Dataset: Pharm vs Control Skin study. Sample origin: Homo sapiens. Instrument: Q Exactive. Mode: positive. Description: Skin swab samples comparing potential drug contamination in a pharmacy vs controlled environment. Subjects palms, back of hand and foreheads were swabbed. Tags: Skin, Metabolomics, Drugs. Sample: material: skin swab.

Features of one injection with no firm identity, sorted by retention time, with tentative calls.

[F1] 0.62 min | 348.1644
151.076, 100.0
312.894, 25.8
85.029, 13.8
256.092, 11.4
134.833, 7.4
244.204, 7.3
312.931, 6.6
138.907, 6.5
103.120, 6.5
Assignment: By mass alone: 151.076 C9H11O2+, 85.029 C4H5O2+.

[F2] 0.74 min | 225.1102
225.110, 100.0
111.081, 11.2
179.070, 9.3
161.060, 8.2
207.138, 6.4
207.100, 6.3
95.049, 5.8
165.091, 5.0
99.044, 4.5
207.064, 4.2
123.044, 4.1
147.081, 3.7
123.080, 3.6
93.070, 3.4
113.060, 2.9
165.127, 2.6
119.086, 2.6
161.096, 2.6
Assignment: Ion formula probably C10H18NaO4+. This spectrum alone may not be enough to confirm it. (p = 0.74).
Peaks:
225.110 C10H18NaO4+ precursor
207.100 C10H16NaO3+ (loss of H2O)
165.091 C10H13O2+ (loss of H5NaO2)
147.081 C10H11O+ (loss of H7NaO3)
123.044 C7H7O2+
119.086 C9H11+
113.060 C6H9O2+
111.081 C7H11O+
99.044 C5H7O2+
95.049 C6H7O+
93.070 C7H9+

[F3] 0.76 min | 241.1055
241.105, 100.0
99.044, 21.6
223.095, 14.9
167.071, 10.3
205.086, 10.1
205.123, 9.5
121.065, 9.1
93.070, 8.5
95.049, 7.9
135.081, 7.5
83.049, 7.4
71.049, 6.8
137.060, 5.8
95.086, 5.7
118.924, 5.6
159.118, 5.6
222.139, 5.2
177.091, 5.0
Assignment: Losses from the precursor: H2O to 223.095. By mass alone: 167.071 C9H11O3+, 137.060 C8H9O2+, 121.065 C8H9O+, 99.044 C5H7O2+, 95.086 C7H11+, 95.049 C6H7O+, 93.070 C7H9+, 83.049 C5H7O+, 71.049 C4H7O+.

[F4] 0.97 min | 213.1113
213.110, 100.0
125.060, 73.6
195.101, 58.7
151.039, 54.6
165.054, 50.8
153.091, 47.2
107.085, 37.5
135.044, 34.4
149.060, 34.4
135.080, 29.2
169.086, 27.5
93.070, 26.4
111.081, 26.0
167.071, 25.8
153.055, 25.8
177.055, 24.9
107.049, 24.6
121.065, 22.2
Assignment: Losses from the precursor: H2O to 195.101, C2H4O2 to 153.091. By mass alone: 169.086 C9H13O3+, 167.071 C9H11O3+, 153.055 C8H9O3+, 135.080 C9H11O+, 125.060 C7H9O2+, 121.065 C8H9O+, 111.081 C7H11O+, 107.085 C8H11+, 107.049 C7H7O+, 93.070 C7H9+.

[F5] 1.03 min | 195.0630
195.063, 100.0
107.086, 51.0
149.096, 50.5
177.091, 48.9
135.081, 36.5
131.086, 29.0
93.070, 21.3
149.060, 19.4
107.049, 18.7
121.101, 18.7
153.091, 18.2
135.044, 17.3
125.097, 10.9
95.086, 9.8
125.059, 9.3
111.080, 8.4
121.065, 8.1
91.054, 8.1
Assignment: Ion formula probably C8H12NaO4+.

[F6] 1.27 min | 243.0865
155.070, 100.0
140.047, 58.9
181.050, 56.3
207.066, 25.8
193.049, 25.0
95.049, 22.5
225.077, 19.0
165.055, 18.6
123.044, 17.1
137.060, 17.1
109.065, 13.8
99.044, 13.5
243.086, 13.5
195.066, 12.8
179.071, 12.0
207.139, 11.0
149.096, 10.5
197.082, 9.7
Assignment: Tentatively 2,3-dihydroxy-1-(4-hydroxy-3,5-dimethoxyphenyl)propan-1-one, COc1cc(C(=O)C(O)CO)cc(OC)c1O (C11H14O6, [M+H]+). (p = 0.59).
Chance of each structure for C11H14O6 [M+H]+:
2,3-dihydroxy-1-(4-hydroxy-3,5-dimethoxyphenyl)propan-1-one, COc1cc(C(=O)C(O)CO)cc(OC)c1O 59%
methyl 2-hydroxy-2-(4-hydroxy-3,5-dimethoxyphenyl)acetate, COC(=O)C(O)c1cc(OC)c(O)c(OC)c1 3%
something else 38%
Peaks:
243.086 C11H15O6+ precursor
225.077 C11H13O5+ (loss of H2O)
207.066 C11H11O4+ (loss of 2 H2O)
197.082 C10H13O4+ (loss of CH2O2)
195.066 C10H11O4+ (loss of CH4O2)
193.049 C10H9O4+ (loss of CH6O2)
181.050 C9H9O4+ (loss of C2H6O2)
179.071 C10H11O3+ (loss of CH2O2 + H2O)
165.055 C9H9O3+ (loss of C2H6O3)
155.070 C8H11O3+ (loss of C3H4O3)
140.047 C7H8O3+•
137.060 C8H9O2+
123.044 C7H7O2+
109.065 C7H9O+
99.044 C5H7O2+
95.049 C6H7O+

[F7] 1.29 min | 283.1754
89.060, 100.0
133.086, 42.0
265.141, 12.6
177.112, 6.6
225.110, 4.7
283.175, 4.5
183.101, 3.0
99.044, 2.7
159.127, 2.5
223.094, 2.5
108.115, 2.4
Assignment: Likely Hexaethylene glycol, OCCOCCOCCOCCOCCOCCO (C12H26O7, [M+H]+). Class: Organooxygen compounds. (p = 0.81).
Chance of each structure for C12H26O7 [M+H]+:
Hexaethylene glycol, OCCOCCOCCOCCOCCOCCO 81%
something else 19%
Peaks:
283.175 C12H27O7+ precursor
177.112 C8H17O4+ from *CCOCCOCCOCCO
133.086 C6H13O3+ from *CCOCCOCCO
89.060 C4H9O2+ from *CCOCCO

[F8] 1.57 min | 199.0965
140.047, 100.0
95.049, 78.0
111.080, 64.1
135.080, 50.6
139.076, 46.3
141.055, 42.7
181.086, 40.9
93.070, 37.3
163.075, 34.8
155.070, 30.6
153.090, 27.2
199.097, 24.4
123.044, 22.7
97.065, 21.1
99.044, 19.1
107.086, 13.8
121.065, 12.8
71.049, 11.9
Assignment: C10H15O4+; most likely C10H14O4 as [M+H]+. No structure assigned. A better scan would help confirm this. (p = 0.78).
Peaks:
199.097 C10H15O4+ precursor
181.086 C10H13O3+ (loss of H2O)
163.075 C10H11O2+ (loss of 2 H2O)
155.070 C8H11O3+ (loss of C2H4O)
153.090 C9H13O2+ (loss of CH2O2)
141.055 C7H9O3+ (loss of C3H6O)
140.047 C7H8O3+•
139.076 C8H11O2+ (loss of C2H4O2)
135.080 C9H11O+ (loss of CH2O2 + H2O)
123.044 C7H7O2+ (loss of C3H8O2)
121.065 C8H9O+ (loss of C2H6O3)
111.080 C7H11O+ (loss of C3H4O3)
107.086 C8H11+ (loss of C2H4O4)
99.044 C5H7O2+
97.065 C6H9O+
95.049 C6H7O+
93.070 C7H9+
71.049 C4H7O+

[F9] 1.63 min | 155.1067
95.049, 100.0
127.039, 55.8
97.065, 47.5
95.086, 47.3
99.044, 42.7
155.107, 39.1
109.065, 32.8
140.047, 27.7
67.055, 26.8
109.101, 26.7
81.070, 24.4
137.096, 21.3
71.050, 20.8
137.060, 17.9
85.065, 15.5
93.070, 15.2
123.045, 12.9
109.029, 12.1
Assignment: C9H15O2+; most likely C9H14O2 as [M+H]+. No structure assigned. (p = 0.83).
Peaks:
155.107 C9H15O2+ precursor
137.096 C9H13O+ (loss of H2O)
109.101 C8H13+ (loss of CH2O2)
109.065 C7H9O+ (loss of C2H6O)
99.044 C5H7O2+ (loss of C4H8)
97.065 C6H9O+ (loss of C3H6O)
95.086 C7H11+ (loss of C2H4O2)
95.049 C6H7O+ (loss of C3H8O)
93.070 C7H9+ (loss of C2H6O2)
85.065 C5H9O+ (loss of C4H6O)
81.070 C6H9+ (loss of C3H6O2)
71.050 C4H7O+ (loss of C5H8O)
67.055 C5H7+ (loss of C4H8O2)

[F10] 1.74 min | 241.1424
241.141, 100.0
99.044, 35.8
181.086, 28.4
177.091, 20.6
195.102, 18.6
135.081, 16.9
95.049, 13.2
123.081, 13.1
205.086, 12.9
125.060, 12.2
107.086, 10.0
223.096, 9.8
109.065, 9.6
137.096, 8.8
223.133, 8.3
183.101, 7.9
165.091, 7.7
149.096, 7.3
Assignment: By mass alone: 149.096 C10H13O+, 137.096 C9H13O+, 135.081 C9H11O+, 125.060 C7H9O2+, 109.065 C7H9O+, 107.086 C8H11+, 99.044 C5H7O2+, 95.049 C6H7O+.

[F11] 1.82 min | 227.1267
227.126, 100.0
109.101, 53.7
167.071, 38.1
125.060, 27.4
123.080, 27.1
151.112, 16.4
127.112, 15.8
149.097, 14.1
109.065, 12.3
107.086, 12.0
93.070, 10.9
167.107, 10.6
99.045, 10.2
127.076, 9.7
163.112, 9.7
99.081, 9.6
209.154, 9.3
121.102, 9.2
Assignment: By mass alone: 167.107 C10H15O2+, 167.071 C9H11O3+, 163.112 C11H15O+, 151.112 C10H15O+, 127.112 C8H15O+, 127.076 C7H11O2+, 125.060 C7H9O2+, 121.102 C9H13+, 109.101 C8H13+, 109.065 C7H9O+, 107.086 C8H11+, 99.081 C6H11O+, 99.045 C5H7O2+, 93.070 C7H9+.

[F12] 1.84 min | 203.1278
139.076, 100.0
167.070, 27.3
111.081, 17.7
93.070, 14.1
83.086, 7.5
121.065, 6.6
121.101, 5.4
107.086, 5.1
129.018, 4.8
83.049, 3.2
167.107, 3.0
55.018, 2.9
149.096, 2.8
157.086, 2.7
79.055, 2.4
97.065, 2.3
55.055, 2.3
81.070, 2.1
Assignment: Tentatively Sebacic acid, O=C(O)CCCCCCCCC(=O)O or a related isomer (C10H18O4, [M+H]+). (p = 0.53).
Chance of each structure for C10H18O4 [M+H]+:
Sebacic acid, O=C(O)CCCCCCCCC(=O)O 44%
something else 56%
Peaks:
139.076 C8H11O2+ (loss of C2H8O2)
121.101 C9H13+ (loss of CH6O4)
121.065 C8H9O+ (loss of C2H10O3)
111.081 C7H11O+ (loss of C3H8O3)
107.086 C8H11+ (loss of C2H8O4)
93.070 C7H9+
83.086 C6H11+

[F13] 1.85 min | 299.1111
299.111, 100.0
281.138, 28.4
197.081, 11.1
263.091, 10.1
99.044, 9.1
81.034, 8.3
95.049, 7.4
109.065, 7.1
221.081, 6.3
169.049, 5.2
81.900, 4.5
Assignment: By mass alone: 109.065 C7H9O+, 99.044 C5H7O2+, 95.049 C6H7O+, 81.034 C5H5O+.

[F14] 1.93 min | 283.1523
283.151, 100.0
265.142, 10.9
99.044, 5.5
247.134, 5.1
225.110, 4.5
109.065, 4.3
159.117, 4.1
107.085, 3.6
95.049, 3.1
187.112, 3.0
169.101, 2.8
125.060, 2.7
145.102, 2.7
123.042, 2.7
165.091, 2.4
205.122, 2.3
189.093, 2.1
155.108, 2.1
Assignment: Losses from the precursor: H2O to 265.142. By mass alone: 169.101 C13H13+, 159.117 C12H15+, 145.102 C11H13+, 125.060 C7H9O2+, 109.065 C7H9O+, 107.085 C8H11+, 99.044 C5H7O2+, 95.049 C6H7O+.

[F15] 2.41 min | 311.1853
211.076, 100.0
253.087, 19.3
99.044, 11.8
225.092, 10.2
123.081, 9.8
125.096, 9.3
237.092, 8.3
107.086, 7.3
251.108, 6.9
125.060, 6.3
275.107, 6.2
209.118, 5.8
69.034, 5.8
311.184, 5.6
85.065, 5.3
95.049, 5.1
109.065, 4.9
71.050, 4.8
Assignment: Ion formula probably C17H27O5+. This ion alone may not settle the call. Much of the strong signal is not assigned to this ion.

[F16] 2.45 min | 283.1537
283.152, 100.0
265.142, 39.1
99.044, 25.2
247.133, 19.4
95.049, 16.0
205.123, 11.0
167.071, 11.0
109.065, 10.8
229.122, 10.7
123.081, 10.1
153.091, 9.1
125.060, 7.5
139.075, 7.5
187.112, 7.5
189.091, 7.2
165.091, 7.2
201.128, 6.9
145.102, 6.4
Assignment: Losses from the precursor: H2O to 265.142, 2 H2O to 247.133, 3 H2O to 229.122. By mass alone: 167.071 C9H11O3+, 145.102 C11H13+, 125.060 C7H9O2+, 109.065 C7H9O+, 99.044 C5H7O2+, 95.049 C6H7O+.

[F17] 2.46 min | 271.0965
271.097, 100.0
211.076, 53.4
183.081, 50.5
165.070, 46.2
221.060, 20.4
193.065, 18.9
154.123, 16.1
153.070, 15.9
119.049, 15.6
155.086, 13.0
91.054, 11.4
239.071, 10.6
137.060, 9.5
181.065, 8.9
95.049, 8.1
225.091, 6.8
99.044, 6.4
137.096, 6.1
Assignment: Tentatively COc1cc(C=Cc2ccc(O)c(C=O)c2)ccc1O or a related isomer (C16H14O4, [M+H]+). Class: Stilbenes. (p = 0.50).
Chance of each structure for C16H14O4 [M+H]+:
COc1cc(C=Cc2ccc(O)c(C=O)c2)ccc1O 12%
COc1cc(C=Cc2ccc(O)cc2)cc(C=O)c1O (in silico) 5%
something else 83%
Peaks:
271.097 C16H15O4+ precursor
239.071 C15H11O3+ (loss of CH4O)
225.091 C15H13O2+ (loss of CH2O2)
221.060 C15H9O2+ (loss of CH6O2)
211.076 C14H11O2+ (loss of C2H4O2)
193.065 C14H9O+ (loss of C2H6O3)
183.081 C13H11O+ (loss of C3H4O3)
181.065 C13H9O+ (loss of C3H6O3)
165.070 C13H9+
155.086 C12H11+
153.070 C12H9+
137.060 C8H9O2+
119.049 C8H7O+
99.044 C5H7O2+
95.049 C6H7O+
91.054 C7H7+

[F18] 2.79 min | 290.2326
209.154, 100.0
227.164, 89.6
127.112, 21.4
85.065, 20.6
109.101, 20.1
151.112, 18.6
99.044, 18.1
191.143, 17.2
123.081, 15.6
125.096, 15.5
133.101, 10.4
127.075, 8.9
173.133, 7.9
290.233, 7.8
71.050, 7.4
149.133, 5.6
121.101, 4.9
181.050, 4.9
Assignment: Ion formula probably C15H32NO4+. (p = 0.85).
Peaks:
290.233 C15H32NO4+ precursor
227.164 C13H23O3+ (loss of C2H9NO)
209.154 C13H21O2+ (loss of C2H11NO2)
191.143 C13H19O+ (loss of C2H13NO3)
173.133 C13H17+
151.112 C10H15O+
149.133 C11H17+
133.101 C10H13+
127.112 C8H15O+
127.075 C7H11O2+
125.096 C8H13O+
121.101 C9H13+
109.101 C8H13+
99.044 C5H7O2+
85.065 C5H9O+
71.050 C4H7O+

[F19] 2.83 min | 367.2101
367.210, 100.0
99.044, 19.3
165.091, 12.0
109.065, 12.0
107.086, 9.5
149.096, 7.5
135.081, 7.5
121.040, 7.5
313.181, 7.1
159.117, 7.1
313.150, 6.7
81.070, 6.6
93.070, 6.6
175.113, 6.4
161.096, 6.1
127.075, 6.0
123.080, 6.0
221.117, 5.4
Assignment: Ion formula probably C18H32NaO6+. A better scan would help confirm this. (p = 0.67).
Peaks:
367.210 C18H32NaO6+ precursor
175.113 C12H15O+
165.091 C10H13O2+
161.096 C11H13O+
159.117 C12H15+
149.096 C10H13O+
135.081 C9H11O+
127.075 C7H11O2+
109.065 C7H9O+
107.086 C8H11+
99.044 C5H7O2+
93.070 C7H9+
81.070 C6H9+

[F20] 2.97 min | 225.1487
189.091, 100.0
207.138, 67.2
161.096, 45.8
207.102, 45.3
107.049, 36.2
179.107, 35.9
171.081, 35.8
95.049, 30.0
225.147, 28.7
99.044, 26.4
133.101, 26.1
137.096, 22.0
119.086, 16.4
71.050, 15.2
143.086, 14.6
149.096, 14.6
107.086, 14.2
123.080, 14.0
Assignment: C13H21O3+; most likely C13H20O3 as [M+H]+. No structure assigned. (p = 0.75).
Peaks:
225.147 C13H21O3+ precursor
207.138 C13H19O2+ (loss of H2O)
179.107 C11H15O2+ (loss of C2H6O)
161.096 C11H13O+ (loss of C2H8O2)
149.096 C10H13O+ (loss of C3H8O2)
143.086 C11H11+ (loss of C2H10O3)
137.096 C9H13O+ (loss of C4H8O2)
133.101 C10H13+ (loss of C3H8O3)
119.086 C9H11+
107.086 C8H11+
107.049 C7H7O+
99.044 C5H7O2+
95.049 C6H7O+
71.050 C4H7O+

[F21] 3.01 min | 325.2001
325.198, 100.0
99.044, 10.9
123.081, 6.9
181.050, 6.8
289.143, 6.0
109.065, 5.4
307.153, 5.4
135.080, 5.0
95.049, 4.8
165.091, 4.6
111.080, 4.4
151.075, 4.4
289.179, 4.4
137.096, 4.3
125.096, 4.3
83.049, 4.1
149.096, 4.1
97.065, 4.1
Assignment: Losses from the precursor: 2 H2O to 289.179. Candidate ion formulas, none certain: C18H29O5+, score 0.79. If C18H29O5+: assigned ions: 181.050 C9H9O4+, 165.091 C10H13O2+, 151.075 C9H11O2+, 149.096 C10H13O+, 137.096 C9H13O+, 135.080 C9H11O+, 125.096 C8H13O+, 111.080 C7H11O+, 109.065 C7H9O+, 99.044 C5H7O2+, 97.065 C6H9O+, 95.049 C6H7O+, 83.049 C5H7O+.

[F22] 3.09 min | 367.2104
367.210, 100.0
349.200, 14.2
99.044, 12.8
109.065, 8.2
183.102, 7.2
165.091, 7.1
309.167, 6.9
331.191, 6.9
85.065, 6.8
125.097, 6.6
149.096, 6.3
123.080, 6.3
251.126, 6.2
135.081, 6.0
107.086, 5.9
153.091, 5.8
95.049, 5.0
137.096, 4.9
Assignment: Ion formula probably C18H32NaO6+. (p = 0.77).
Peaks:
367.210 C18H32NaO6+ precursor
309.167 C15H26NaO5+ (loss of C3H6O)
251.126 C12H20NaO4+
183.102 C10H15O3+
165.091 C10H13O2+
153.091 C9H13O2+
149.096 C10H13O+
137.096 C9H13O+
135.081 C9H11O+
125.097 C8H13O+
109.065 C7H9O+
107.086 C8H11+
99.044 C5H7O2+
95.049 C6H7O+
85.065 C5H9O+

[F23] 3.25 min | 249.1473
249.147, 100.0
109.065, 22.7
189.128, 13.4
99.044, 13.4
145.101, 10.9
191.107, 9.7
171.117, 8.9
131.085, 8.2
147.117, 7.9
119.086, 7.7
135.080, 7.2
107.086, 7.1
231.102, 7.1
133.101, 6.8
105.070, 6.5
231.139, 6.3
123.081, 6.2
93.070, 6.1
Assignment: Ion formula probably C13H22NaO3+. This ion alone may not settle the call. (p = 0.67).
Peaks:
249.147 C13H22NaO3+ precursor
189.128 C13H17O+ (loss of H5NaO2)
171.117 C13H15+ (loss of H7NaO3)
147.117 C11H15+
145.101 C11H13+
135.080 C9H11O+
133.101 C10H13+
131.085 C10H11+
119.086 C9H11+
109.065 C7H9O+
107.086 C8H11+
105.070 C8H9+
99.044 C5H7O2+
93.070 C7H9+

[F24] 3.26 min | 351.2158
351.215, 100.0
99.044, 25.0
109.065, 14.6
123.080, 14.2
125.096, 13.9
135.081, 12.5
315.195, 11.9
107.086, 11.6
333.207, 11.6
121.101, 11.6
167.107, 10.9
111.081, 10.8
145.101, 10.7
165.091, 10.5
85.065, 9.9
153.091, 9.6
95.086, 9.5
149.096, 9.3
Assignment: C20H31O5+; most likely C20H30O5 as [M+H]+. No structure assigned. (p = 0.72).
Peaks:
351.215 C20H31O5+ precursor
333.207 C20H29O4+ (loss of H2O)
315.195 C20H27O3+ (loss of 2 H2O)
167.107 C10H15O2+
165.091 C10H13O2+
153.091 C9H13O2+
149.096 C10H13O+
145.101 C11H13+
135.081 C9H11O+
125.096 C8H13O+
121.101 C9H13+
111.081 C7H11O+
109.065 C7H9O+
107.086 C8H11+
99.044 C5H7O2+
95.086 C7H11+
85.065 C5H9O+

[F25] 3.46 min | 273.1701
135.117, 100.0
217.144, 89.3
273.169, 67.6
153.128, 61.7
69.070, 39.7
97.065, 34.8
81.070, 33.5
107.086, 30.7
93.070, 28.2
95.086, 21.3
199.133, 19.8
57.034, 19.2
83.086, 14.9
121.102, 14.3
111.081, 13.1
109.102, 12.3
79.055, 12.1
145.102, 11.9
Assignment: C14H25O5+; most likely C14H24O5 as [M+H]+. No structure assigned. (p = 0.86).
Peaks:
273.169 C14H25O5+ precursor
217.144 C11H21O4+ (loss of C3H4O)
199.133 C11H19O3+ (loss of C3H6O2)
153.128 C10H17O+
145.102 C11H13+
135.117 C10H15+
121.102 C9H13+
111.081 C7H11O+
109.102 C8H13+
107.086 C8H11+
97.065 C6H9O+
95.086 C7H11+
93.070 C7H9+
83.086 C6H11+
81.070 C6H9+
79.055 C6H7+
69.070 C5H9+
57.034 C3H5O+
